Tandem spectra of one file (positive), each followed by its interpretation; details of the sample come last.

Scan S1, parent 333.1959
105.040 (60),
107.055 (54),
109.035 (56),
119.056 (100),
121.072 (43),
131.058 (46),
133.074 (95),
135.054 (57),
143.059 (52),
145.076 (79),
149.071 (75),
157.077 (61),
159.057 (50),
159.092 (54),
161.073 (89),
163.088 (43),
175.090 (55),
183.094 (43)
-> By mass alone: 145.076 C9H9N2+. Elutes at 2.3 min.

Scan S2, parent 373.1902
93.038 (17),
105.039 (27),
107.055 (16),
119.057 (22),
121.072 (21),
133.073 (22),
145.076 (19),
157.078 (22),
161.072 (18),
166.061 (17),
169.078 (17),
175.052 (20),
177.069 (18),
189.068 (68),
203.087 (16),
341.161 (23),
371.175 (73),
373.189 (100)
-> By mass alone: 145.076 C9H9N2+. Elutes at 2.3 min.

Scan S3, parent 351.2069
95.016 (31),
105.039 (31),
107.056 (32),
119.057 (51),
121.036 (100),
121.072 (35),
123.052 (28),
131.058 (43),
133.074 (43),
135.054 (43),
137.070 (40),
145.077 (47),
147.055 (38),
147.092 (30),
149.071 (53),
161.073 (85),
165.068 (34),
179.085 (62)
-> By mass alone: 145.077 C9H9N2+. Elutes at 2.4 min.

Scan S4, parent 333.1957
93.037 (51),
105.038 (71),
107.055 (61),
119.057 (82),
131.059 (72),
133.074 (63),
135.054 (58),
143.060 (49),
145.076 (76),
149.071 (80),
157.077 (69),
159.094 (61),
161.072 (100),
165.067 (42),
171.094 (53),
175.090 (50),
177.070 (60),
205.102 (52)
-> By mass alone: 145.076 C9H9N2+, 143.060 C9H7N2+. Elutes at 2.4 min.

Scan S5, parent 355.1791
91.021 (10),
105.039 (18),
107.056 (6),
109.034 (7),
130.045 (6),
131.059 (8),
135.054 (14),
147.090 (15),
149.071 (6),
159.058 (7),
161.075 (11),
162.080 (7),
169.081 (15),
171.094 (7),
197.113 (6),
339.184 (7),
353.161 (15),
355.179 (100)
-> No confident match or formula. Elutes at 2.3 min.

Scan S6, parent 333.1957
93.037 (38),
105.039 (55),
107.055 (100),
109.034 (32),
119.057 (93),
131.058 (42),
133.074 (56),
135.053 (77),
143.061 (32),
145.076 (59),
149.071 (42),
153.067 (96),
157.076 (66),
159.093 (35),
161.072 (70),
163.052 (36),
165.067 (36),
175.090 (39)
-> By mass alone: 157.076 C10H9N2+, 145.076 C9H9N2+, 143.061 C9H7N2+. Elutes at 2.4 min.

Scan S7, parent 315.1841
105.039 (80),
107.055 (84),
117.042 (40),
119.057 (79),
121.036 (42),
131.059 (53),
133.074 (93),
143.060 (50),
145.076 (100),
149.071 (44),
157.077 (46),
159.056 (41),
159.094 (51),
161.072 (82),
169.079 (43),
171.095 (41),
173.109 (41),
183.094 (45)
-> By mass alone: 157.077 C10H9N2+, 145.076 C9H9N2+. Elutes at 2.2 min.

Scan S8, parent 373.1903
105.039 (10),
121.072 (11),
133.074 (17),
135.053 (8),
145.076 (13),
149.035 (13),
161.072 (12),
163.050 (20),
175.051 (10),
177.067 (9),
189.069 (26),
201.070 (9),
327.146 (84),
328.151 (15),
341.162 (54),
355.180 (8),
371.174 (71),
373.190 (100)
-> Mass differences fit CH4O to 341.162. By mass alone: 145.076 C9H9N2+. Elutes at 2.4 min.

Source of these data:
Organism: Sarcophyton glaucum
Mass spectrometer: maXis
Preparation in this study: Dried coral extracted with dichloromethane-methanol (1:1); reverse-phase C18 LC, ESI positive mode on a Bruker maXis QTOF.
Method: C18 reverse phase, ESI positive, maXis
Setting: marine, 5-30 m depth
Extract: dichloromethane-methanol (1:1)
Material: soft coral, dried
Study: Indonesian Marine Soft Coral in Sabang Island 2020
Tags: Diterpenoid, Cembrane, Sabang Island
